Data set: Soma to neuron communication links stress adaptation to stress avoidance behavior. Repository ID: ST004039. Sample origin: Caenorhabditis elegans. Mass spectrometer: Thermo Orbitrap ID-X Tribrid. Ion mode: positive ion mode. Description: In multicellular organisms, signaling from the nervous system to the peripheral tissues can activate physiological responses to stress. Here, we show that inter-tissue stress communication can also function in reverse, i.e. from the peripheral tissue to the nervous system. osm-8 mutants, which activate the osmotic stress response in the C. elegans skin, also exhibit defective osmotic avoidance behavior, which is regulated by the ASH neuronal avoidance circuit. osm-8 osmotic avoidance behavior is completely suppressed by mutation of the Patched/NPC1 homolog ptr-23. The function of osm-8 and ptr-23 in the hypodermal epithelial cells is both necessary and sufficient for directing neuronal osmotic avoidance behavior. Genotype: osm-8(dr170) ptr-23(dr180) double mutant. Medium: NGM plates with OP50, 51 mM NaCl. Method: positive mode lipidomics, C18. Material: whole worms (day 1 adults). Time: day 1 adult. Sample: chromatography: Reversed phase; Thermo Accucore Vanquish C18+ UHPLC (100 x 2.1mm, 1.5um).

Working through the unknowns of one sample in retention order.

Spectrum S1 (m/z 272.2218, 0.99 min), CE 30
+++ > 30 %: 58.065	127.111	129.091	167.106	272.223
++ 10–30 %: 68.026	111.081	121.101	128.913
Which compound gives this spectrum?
Best ion formula, uncertain: C15H30NO3+. The spectrum may be mixed.
Fragment ions: 58.065 C3H8N+; 111.081 C7H11O+; 121.101 C9H13+; 127.111 C8H15O+; 129.091 C7H13O2+; 272.223 precursor
Candidates for C15H29NO3 [M+H]+, with the chance of each: CC(CC(=O)NC(C)(C)C(C)(C)C(=O)O)C(C)(C)C 16%; something else 84%

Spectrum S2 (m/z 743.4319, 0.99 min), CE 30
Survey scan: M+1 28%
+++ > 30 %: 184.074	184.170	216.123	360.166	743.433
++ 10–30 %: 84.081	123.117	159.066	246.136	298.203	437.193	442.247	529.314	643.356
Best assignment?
Fragments with one fitting formula: 123.117 C9H15+, 84.081 C5H10N+. Commonly read as 84.081 (lysine or pipecolate immonium), though other structures fit. No confident formula. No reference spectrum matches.

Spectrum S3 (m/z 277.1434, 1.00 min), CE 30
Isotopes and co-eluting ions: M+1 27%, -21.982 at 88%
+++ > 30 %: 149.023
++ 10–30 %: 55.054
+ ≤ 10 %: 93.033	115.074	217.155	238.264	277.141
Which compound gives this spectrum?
Best ion formula, uncertain: C16H21O4+.
Fragment ions: 55.054 C4H7+; 93.033 C6H5O+; 115.074 C6H11O2+; 149.023 C8H5O3+; 277.141 precursor
Candidates, with the chance of each: Mono(2-ethyl-5-hydroxyhexyl)phthalate, CCC(CCC(C)O)COC(=O)c1ccccc1C(=O)O as [M+H-H2O]+ 10%; CC1(C)CCC(OC(=O)c2ccccc2C(=O)O)CC1 as [M+H]+ 6%; 2-(3,3-dimethylcyclohexyl)oxycarbonylbenzoic acid, CC1(C)CCCC(OC(=O)c2ccccc2C(=O)O)C1 as [M+H]+ 5%; something else 79%

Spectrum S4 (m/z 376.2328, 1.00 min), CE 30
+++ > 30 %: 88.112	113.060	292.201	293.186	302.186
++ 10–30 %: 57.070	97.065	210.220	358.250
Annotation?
Best ion formula, uncertain: C18H34NO7+. This ion alone may not settle the call. The spectrum may be mixed.

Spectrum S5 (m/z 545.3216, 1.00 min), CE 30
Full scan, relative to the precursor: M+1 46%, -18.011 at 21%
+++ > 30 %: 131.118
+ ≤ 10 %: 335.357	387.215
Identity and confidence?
Fragments with one fitting formula: 131.118 C6H15N2O+. Candidate ion formulas, none certain: C30H45N2O7+ (score 0.28, explains 55%). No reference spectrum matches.

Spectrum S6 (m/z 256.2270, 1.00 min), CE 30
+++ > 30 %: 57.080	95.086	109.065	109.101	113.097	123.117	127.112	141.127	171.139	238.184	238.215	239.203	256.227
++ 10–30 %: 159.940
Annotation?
Best ion formula, uncertain: C15H30NO2+. The spectrum may be mixed.
Fragment ions: 95.086 C7H11+; 109.065 C7H9O+; 109.101 C8H13+; 113.097 C7H13O+; 123.117 C9H15+; 127.112 C8H15O+; 141.127 C9H17O+; 171.139 C10H19O2+ (loss of C5H11N); 238.215 C15H28NO+ (loss of H2O); 256.227 precursor

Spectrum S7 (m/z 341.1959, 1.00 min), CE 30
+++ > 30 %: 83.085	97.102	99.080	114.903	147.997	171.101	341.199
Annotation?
Best ion formula, uncertain: C18H29O6+. A better scan would help confirm this. The spectrum may be mixed.
Fragment ions: 83.085 C6H11+; 97.102 C7H13+; 99.080 C6H11O+; 171.101 C9H15O3+; 341.199 precursor
Candidates for C18H28O6 [M+H]+, with the chance of each: C=CC(=O)OCC1(CC)COC(C(C)(CC)COC(=O)C=C)OC1 30%; C=CC(=O)OCCC1(CC)COC(C(C)(C)COC(=O)C=C)OC1 3%; something else 67%

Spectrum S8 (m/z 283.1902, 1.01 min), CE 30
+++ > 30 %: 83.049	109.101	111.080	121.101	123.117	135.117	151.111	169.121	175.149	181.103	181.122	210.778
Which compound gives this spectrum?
Best ion formula, uncertain: C16H27O4+. The spectrum may be mixed.
Fragment ions: 83.049 C5H7O+; 109.101 C8H13+; 111.080 C7H11O+; 121.101 C9H13+; 123.117 C9H15+; 135.117 C10H15+; 151.111 C10H15O+; 169.121 C10H17O2+; 181.122 C11H17O2+

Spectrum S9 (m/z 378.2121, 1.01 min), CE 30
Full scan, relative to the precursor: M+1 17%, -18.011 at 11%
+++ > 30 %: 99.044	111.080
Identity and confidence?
Ion C17H32NO8+, likely [M+NH4]+ of C17H28O8; structure open. A better scan would help confirm this.
Fragment ions: 99.044 C5H7O2+; 111.080 C7H11O+
Candidates for C17H28O8 [M+NH4]+, with the chance of each: C(OCC(COCC1CO1)(COCC1CO1)COCC1CO1)C1CO1 34%; CCC(=O)OCC(COC(=O)CC)(COC(=O)CC)COC(=O)CC 5%; something else 61%

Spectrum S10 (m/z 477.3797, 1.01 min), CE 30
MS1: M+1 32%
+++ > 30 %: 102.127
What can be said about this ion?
Fragments with one fitting formula: 102.127 C6H16N+. Candidate ion formulas, none certain: C27H49N4O3+ (score 0.78, explains 84%). If right, neutral C27H48N4O3, [M+H]+. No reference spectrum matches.

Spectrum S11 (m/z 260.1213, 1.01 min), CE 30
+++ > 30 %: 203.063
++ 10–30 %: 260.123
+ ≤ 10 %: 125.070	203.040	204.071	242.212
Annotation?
Candidate ion formulas, none certain: C14H18N3S+ (score 0.71, explains 51%). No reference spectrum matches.

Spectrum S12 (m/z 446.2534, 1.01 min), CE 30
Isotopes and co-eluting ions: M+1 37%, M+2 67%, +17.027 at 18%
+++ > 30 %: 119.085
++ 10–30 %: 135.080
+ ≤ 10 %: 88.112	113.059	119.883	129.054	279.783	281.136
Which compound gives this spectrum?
Ion C25H36NO6+, likely [M+NH4]+ of C25H32O6; structure open.
Fragment ions: 113.059 C6H9O2+; 119.085 C9H11+; 129.054 C6H9O3+; 135.080 C9H11O+
Candidates for C25H32O6 [M+NH4]+, with the chance of each: Cc1ccc(C2OC(C(O)CO)C3OC(c4ccc(C)c(C)c4)OC(C)C3O2)cc1C 13%; Cc1ccc(C2OC3COC(c4ccc(C(C)C)cc4)OC3C(C(O)CO)O2)cc1C 9%; Cc1ccc(C2OCC3OC(c4ccc(C(C)C)cc4)OC(C(O)CO)C3O2)cc1C 5%; something else 73%

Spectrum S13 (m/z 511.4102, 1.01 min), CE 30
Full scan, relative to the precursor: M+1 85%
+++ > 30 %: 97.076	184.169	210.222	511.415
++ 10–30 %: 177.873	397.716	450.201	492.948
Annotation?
Fragments with one fitting formula: 97.076 C5H9N2+. No confident formula. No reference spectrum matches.

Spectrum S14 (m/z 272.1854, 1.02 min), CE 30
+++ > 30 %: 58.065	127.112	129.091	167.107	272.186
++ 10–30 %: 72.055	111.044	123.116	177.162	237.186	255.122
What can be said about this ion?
Best ion formula, uncertain: C14H26NO4+. The spectrum may be mixed.
Fragment ions: 111.044 C6H7O2+; 123.116 C9H15+; 127.112 C8H15O+; 129.091 C7H13O2+; 167.107 C10H15O2+; 272.186 precursor

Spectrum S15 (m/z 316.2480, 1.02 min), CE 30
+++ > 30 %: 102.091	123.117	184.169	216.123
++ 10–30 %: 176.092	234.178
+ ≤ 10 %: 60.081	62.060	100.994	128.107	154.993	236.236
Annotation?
Best ion formula, uncertain: C17H34NO4+. The spectrum may be mixed.
Fragment ions: 60.081 C3H10N+; 62.060 C2H8NO+; 102.091 C5H12NO+; 123.117 C9H15+; 128.107 C7H14NO+; 176.092 C7H14NO4+; 184.169 C11H22NO+; 216.123 C10H18NO4+; 236.236 C16H30N+ (loss of CH4O4)

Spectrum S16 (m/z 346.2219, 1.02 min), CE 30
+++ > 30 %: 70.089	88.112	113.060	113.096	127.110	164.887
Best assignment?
The ion is C17H32NO6+. A better scan would help confirm this. The spectrum may be mixed.
Fragment ions: 88.112 C5H14N+; 113.060 C6H9O2+; 113.096 C7H13O+

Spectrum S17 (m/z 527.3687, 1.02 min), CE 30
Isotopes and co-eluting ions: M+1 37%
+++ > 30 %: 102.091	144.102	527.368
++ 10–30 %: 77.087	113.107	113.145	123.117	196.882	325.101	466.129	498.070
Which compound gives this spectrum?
Best ion formula, uncertain: C28H51N2O7+.
Fragment ions: 102.091 C5H12NO+; 113.107 C6H13N2+; 123.117 C9H15+; 144.102 C7H14NO2+; 527.368 precursor

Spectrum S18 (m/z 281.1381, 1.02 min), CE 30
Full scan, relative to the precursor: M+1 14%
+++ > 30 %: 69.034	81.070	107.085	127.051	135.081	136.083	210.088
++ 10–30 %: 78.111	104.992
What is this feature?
Best ion formula, uncertain: C15H21O5+. A better scan would help confirm this.
Fragment ions: 69.034 C4H5O+; 81.070 C6H9+; 107.085 C8H11+; 135.081 C9H11O+; 210.088 C11H14O4+•

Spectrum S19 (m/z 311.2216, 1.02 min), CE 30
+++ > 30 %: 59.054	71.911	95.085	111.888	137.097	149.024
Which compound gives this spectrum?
Best ion formula, uncertain: C18H31O4+. A better scan would help confirm this. The spectrum may be mixed.

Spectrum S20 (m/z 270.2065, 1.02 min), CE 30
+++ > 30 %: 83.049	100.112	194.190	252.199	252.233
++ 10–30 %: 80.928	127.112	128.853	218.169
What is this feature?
The ion is C15H28NO3+. This ion alone may not settle the call. The spectrum may be mixed.

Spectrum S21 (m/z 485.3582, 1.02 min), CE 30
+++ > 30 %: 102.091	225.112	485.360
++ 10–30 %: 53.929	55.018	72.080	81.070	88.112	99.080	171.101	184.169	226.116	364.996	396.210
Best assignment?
Ion C26H49N2O6+, likely [M+H]+ of C26H48N2O6; structure open. The spectrum may be mixed.
Fragment ions: 55.018 C3H3O+; 72.080 C4H10N+; 81.070 C6H9+; 88.112 C5H14N+; 99.080 C6H11O+; 102.091 C5H12NO+; 171.101 C9H15O3+; 184.169 C11H22NO+; 225.112 C12H17O4+; 485.360 precursor
Candidates for C26H48N2O6 [M+H]+, with the chance of each: CC1(C)CC(OC(=O)CCC(=O)OC2CC(C)(C)N(CCO)C(C)(C)C2)CC(C)(C)N1CCO 17%; CCON1C(C)(C)CC(OC(=O)CCC(=O)OC2CC(C)(C)N(OCC)C(C)(C)C2)CC1(C)C 8%; something else 75%

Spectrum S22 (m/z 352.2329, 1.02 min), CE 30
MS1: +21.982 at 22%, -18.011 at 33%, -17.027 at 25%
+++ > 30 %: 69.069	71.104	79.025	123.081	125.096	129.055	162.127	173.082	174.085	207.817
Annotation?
Best ion formula, uncertain: C16H34NO7+. A better scan would help confirm this.
Fragment ions: 69.069 C5H9+; 123.081 C8H11O+; 125.096 C8H13O+; 129.055 C6H9O3+; 162.127 C11H16N+

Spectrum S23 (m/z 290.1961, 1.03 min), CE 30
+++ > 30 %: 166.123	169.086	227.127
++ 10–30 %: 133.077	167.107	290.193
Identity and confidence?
Best ion formula, uncertain: C14H28NO5+. A better scan would help confirm this. Some main peaks are unassigned, so the spectrum may be mixed. The spectrum may be mixed.

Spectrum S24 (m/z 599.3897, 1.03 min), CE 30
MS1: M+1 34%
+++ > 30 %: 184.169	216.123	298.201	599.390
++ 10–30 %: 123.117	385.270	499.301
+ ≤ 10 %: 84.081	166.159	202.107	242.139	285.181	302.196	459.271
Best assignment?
Best ion formula, uncertain: C31H55N2O9+.
Fragment ions: 84.081 C5H10N+; 123.117 C9H15+; 166.159 C11H20N+; 184.169 C11H22NO+; 202.107 C9H16NO4+; 216.123 C10H18NO4+; 242.139 C12H20NO4+; 285.181 C14H25N2O4+; 298.201 C16H28NO4+; 302.196 C15H28NO5+; 385.270 C20H37N2O5+; 499.301 C25H43N2O8+; 599.390 precursor

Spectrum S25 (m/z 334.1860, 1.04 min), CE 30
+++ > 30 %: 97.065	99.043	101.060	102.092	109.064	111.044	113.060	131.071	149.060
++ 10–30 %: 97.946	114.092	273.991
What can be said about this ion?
The ion is C15H28NO7+. A better scan would help confirm this.
Fragment ions: 97.065 C6H9O+; 99.043 C5H7O2+; 101.060 C5H9O2+; 102.092 C5H12NO+; 109.064 C7H9O+; 111.044 C6H7O2+; 113.060 C6H9O2+; 131.071 C6H11O3+; 149.060 C9H9O2+

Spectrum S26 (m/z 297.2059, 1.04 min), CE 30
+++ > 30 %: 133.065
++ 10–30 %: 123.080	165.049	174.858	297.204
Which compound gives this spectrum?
Best ion formula, uncertain: C17H29O4+. A better scan would help confirm this. The spectrum may be mixed.
Fragment ions: 123.080 C8H11O+; 133.065 C9H9O+; 297.204 precursor
Candidates for C17H28O4 [M+H]+, with the chance of each: 10-Deoxymethynolide, CCC1OC(=O)C(C)C(O)C(C)CC(C)C(=O)C=CC1C 22%; CC1CCC2C(C)C(C)OC3COC4(C)CCC1C32OO4 7%; CCCC1C(=O)C(C(=O)OC)C(C(C)C)C(C(C)C)C1=O 3%; something else 68%

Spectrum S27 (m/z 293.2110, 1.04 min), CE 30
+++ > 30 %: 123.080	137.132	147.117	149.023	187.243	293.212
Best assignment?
The ion is C18H29O3+.
Fragment ions: 123.080 C8H11O+; 137.132 C10H17+; 147.117 C11H15+; 293.212 precursor

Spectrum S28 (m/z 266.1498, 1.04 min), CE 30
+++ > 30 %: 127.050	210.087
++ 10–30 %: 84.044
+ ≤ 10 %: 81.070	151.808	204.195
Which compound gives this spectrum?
Ion C13H20N3O3+, likely [M+H]+ of C13H19N3O3; structure open.
Fragment ions: 81.070 C6H9+; 84.044 C4H6NO+; 127.050 C5H7N2O2+; 210.087 C9H12N3O3+ (loss of C4H8)
Candidates for C13H19N3O3 [M+H]+, with the chance of each: C=CCn1c(=O)n(CC=C)c(=O)n(C(C)(C)C)c1=O (in silico) 10%; 1-butyl-3,5-bis(prop-2-enyl)-1,3,5-triazinane-2,4,6-trione, C=CCn1c(=O)n(CC=C)c(=O)n(CCCC)c1=O 4%; something else 86%

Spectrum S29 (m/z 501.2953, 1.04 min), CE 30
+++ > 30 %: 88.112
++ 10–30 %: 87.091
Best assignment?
Fragments with one fitting formula: 88.112 C5H14N+, 87.091 C4H11N2+. Candidate ion formulas, none certain: C28H41N2O6+ (score 0.44, explains 86%). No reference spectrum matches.
